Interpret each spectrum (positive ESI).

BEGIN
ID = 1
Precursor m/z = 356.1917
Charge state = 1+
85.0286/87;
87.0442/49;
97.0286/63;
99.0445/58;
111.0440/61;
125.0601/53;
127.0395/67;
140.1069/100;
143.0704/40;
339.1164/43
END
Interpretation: Tentative composition C14H30NO9+. This spectrum alone may not be enough to confirm it. Observed at 89 s.

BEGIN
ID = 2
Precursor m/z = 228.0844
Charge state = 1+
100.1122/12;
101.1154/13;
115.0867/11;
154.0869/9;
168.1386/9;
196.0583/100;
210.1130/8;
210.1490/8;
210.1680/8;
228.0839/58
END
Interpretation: Neutral losses: CH4O to 196.0583. Likely formula C8H15NO5 ([M+Na]+, ion C8H15NNaO5+). Observed at 95 s.

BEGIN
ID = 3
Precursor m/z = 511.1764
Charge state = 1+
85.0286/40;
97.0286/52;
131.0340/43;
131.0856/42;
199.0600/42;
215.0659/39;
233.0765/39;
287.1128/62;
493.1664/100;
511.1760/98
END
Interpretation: Neutral losses: H2O to 493.1664. Fragments with one fitting formula: 131.0856 C10H11+, 131.0340 C5H7O4+, 97.0286 C5H5O2+, 85.0286 C4H5O2+. Tentative formulas, best first: C19H31N2O14+ (score 0.70, explains 95%); C21H36O10PS+ (score 0.10, explains 100%). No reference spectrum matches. Observed at 97 s.

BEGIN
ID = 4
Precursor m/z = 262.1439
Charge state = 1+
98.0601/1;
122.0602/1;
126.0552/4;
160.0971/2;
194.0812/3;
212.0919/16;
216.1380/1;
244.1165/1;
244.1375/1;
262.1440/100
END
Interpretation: Neutral losses: C5H8 to 194.0812. Tentative composition C15H20NO3+. Observed at 98 s.

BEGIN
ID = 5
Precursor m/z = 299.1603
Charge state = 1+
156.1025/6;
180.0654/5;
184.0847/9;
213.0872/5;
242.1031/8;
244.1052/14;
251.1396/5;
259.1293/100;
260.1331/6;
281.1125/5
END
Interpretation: Tentative composition C14H23N2O5+. Another ion of the same compound would help confirm this. Observed at 98 s.

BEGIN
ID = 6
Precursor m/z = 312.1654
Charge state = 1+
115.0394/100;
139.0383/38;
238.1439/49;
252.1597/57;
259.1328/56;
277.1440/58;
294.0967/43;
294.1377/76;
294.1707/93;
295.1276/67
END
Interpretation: Formula: undetermined. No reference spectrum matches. Observed at 101 s.

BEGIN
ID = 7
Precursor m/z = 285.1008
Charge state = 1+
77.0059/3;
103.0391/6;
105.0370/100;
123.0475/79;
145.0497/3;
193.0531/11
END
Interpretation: Neutral losses: C6H10O5 to 123.0475, C6H12O6 to 105.0370. Fragments with one fitting formula: 103.0391 C4H7O3+. Tentative formulas, best first: C10H21O7S+ (score 0.53, explains 100%). If right, neutral C10H20O7S, [M+H]+. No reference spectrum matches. Observed at 102 s.

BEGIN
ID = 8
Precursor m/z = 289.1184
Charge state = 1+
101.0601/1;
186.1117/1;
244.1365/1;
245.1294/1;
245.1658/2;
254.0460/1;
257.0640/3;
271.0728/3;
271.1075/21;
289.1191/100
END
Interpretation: Neutral losses: H2O to 271.1075. Likely formula C15H16N2O4 ([M+H]+, ion C15H17N2O4+). Observed at 104 s.
Possible structures for C15H16N2O4 [M+H]+ (probability): Apaziquone, Cn1c(C=CCO)c(CO)c2c1C(=O)C=C(N1CC1)C2=O, p=50% | not listed, p=50%

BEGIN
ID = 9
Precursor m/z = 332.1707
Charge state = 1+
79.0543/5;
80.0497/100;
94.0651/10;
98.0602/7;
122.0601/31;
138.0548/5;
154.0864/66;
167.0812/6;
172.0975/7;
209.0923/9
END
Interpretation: Tentative composition C15H26NO7+. Observed at 104 s.

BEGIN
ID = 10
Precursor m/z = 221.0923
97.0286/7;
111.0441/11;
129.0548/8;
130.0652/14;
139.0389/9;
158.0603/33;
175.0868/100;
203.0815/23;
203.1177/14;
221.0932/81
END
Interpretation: Neutral losses: H2O to 203.0815, CH2O2 to 175.0868. [M+H]+ of C11H12N2O3; best candidate, uncertain: Oxindolylalanine, NC(CC1C(=O)Nc2ccccc21)C(=O)O. Observed at 104 s.
Possible structures for C11H12N2O3 [M+H]+ (probability): Oxindolylalanine, NC(CC1C(=O)Nc2ccccc21)C(=O)O, p=60% | O=C(O)C1CC2c3ccccc3NOC2N1, p=4% | 2-(3-amino-2-oxo-3,4-dihydro-1H-quinolin-4-yl)acetic acid, NC1C(=O)Nc2ccccc2C1CC(=O)O, p=4% | O=C(O)C1CC2(O)c3ccccc3NC2N1, p=3% | not listed, p=29%

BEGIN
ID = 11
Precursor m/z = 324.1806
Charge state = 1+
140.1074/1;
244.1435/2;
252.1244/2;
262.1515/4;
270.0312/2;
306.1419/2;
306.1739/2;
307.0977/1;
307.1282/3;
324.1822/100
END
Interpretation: Tentative composition C17H26NO5+. Another ion of the same compound would help confirm this. Observed at 107 s.

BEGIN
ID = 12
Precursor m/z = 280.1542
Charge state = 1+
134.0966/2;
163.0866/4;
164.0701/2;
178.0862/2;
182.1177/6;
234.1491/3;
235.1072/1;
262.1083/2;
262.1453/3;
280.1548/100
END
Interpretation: Neutral losses: CH2O2 to 234.1491, C6H10O4 to 134.0966. Tentative composition C15H22NO4+. Observed at 110 s.

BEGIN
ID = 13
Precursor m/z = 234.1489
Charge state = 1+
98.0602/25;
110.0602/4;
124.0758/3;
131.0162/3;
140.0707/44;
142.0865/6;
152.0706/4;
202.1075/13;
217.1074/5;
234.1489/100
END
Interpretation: Tentative composition C14H20NO2+. May be an in-source fragment. Observed at 113 s.

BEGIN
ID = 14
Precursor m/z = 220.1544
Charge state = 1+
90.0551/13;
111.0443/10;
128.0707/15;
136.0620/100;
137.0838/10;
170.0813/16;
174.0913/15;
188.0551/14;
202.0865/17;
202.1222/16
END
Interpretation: Composition C10H22NO4+; not identified further. Another ion of the same compound would help confirm this. Observed at 115 s.

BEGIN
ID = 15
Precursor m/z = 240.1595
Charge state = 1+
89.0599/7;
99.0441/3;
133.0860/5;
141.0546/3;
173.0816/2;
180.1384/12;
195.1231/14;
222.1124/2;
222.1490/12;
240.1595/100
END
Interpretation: Neutral losses: H2O to 222.1490, C2H4O2 to 180.1384. Tentative composition C13H22NO3+. This spectrum alone may not be enough to confirm it. Observed at 115 s.

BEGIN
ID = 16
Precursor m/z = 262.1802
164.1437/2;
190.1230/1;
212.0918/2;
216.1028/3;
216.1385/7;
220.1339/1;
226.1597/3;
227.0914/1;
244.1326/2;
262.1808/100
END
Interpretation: Neutral losses: 2 H2O to 226.1597, C3H6 to 220.1339, C2H6O to 216.1385. Likely formula C16H23NO2 ([M+H]+, ion C16H24NO2+). Observed at 116 s.
Possible structures for C16H23NO2 [M+H]+ (probability): Ethoheptazine, CCOC(=O)C1(c2ccccc2)CCCN(C)CC1, p=31% | not listed, p=69%

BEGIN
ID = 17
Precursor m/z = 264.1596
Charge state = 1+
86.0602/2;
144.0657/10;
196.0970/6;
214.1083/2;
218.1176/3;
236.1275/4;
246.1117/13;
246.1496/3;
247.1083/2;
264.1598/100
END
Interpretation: Neutral losses: H2O to 246.1496, C2H4 to 236.1275, C2H6O to 218.1176, C5H8 to 196.0970. Tentative composition C15H22NO3+. Observed at 117 s.

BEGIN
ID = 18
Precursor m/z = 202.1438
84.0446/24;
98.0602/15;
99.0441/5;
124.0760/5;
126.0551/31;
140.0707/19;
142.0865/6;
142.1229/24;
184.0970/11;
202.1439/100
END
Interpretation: Neutral losses: C2H4O2 to 142.1229. Likely formula C10H19NO3 ([M+H]+, ion C10H20NO3+). Observed at 118 s.
Possible structures for C10H19NO3 [M+H]+ (probability): 8-acetamidooctanoic acid, CC(=O)NCCCCCCCC(=O)O (in silico), p=12% | not listed, p=88%

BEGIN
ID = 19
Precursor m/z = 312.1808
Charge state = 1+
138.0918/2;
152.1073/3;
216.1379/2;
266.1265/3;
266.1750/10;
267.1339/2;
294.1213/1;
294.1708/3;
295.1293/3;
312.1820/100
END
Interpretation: Neutral losses: H2O to 294.1708, CH2O2 to 266.1750. Tentative composition C16H26NO5+. Observed at 121 s.

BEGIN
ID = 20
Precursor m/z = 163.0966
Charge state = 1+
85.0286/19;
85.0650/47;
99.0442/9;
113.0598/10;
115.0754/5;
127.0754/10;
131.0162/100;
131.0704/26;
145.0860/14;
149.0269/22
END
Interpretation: Neutral losses: H2O to 145.0860, CH4O to 131.0704. Likely formula C7H14O4 ([M+H]+, ion C7H15O4+). Some main peaks are unassigned, so the spectrum may be mixed. Observed at 122 s.

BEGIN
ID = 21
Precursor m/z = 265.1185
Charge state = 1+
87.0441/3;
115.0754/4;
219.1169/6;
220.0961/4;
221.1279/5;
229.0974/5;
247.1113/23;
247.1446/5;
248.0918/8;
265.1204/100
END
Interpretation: Neutral losses: NH3 to 248.0918, 2 H2O to 229.0974, CO2 to 221.1279, CH3NO to 220.0961. Fragments with one fitting formula: 115.0754 C6H11O2+, 87.0441 C4H7O2+. Formula: undetermined. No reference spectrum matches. Observed at 123 s.

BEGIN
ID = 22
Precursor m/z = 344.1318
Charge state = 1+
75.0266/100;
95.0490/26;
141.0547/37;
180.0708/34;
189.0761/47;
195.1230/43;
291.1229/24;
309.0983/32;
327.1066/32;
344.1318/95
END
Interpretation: Likely formula C13H23NO8 ([M+Na]+, ion C13H23NNaO8+). Class: Organooxygen compounds. Another ion of the same compound would help confirm this. Observed at 129 s.

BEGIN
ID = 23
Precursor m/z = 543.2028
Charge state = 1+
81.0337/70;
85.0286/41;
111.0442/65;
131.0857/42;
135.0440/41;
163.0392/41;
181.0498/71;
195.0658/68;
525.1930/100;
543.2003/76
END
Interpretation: Neutral losses: H2O to 525.1930. Fragments with one fitting formula: 131.0857 C10H11+, 111.0442 C6H7O2+, 85.0286 C4H5O2+, 81.0337 C5H5O+. Tentative formulas, best first: C33H27N4O4+ (score 0.19, explains 92%). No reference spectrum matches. Observed at 132 s.

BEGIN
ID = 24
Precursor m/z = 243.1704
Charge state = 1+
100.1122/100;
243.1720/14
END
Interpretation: Tentative composition C12H23N2O3+. This scan alone may not settle the call. Observed at 133 s.

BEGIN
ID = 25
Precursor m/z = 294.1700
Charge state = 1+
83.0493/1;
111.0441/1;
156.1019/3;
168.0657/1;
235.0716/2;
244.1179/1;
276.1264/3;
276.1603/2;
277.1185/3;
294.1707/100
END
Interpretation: Neutral losses: H2O to 276.1603. Tentative composition C16H24NO4+. Observed at 133 s.

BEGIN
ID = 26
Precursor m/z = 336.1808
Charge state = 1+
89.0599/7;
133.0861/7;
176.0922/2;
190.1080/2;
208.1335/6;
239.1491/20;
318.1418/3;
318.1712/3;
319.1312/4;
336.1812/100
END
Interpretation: Neutral losses: H2O to 318.1712. Tentative composition C18H26NO5+. This spectrum alone may not be enough to confirm it. Observed at 134 s.

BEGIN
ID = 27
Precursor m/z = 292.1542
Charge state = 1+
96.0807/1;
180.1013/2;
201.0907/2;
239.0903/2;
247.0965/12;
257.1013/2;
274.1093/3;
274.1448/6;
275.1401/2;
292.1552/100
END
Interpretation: Neutral losses: H2O to 274.1448, C2H7N to 247.0965, C3H9NO2 to 201.0907. Likely formula C16H21NO4 ([M+H]+, ion C16H22NO4+). Observed at 139 s.

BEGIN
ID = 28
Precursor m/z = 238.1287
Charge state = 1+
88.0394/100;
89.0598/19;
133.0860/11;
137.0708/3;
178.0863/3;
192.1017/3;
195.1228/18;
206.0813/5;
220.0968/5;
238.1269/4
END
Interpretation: Neutral losses: HNCO to 195.1228. Likely 2-[2-[2-(2-hydroxyethoxy)ethoxy]ethoxy]ethyl carbamate, NC(=O)OCCOCCOCCOCCO (C9H19NO6, [M+H]+). Class: Carboxylic acids and derivatives. Observed at 140 s.
Possible structures for C9H19NO6 [M+H]+ (probability): 2-[2-[2-(2-hydroxyethoxy)ethoxy]ethoxy]ethyl carbamate, NC(=O)OCCOCCOCCOCCO, p=73% | not listed, p=27%

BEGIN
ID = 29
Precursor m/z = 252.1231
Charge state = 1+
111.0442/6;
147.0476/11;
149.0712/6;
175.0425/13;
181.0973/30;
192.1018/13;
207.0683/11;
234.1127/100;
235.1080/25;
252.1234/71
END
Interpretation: Neutral losses: H2O to 234.1127, C2H4O2 to 192.1018. Likely formula C13H17NO4 ([M+H]+, ion C13H18NO4+). This scan alone may not settle the call. Observed at 141 s.

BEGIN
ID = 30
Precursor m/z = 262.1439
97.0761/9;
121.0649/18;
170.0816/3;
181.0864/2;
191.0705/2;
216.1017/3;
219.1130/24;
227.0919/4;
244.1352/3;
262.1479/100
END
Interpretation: Neutral losses: C2H6O to 216.1017. Fragments with one fitting formula: 170.0816 C8H12NO3+, 121.0649 C8H9O+, 97.0761 C5H9N2+. Formula: undetermined. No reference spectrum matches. Observed at 142 s.

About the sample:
Mass spectrometer: Q Exactive
Study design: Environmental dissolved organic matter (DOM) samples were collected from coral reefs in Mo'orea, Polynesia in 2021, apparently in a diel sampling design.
Sample metadata: run type: standard; material: DOM standard
Project: Moorea2021 Diel PearlJam Recharge
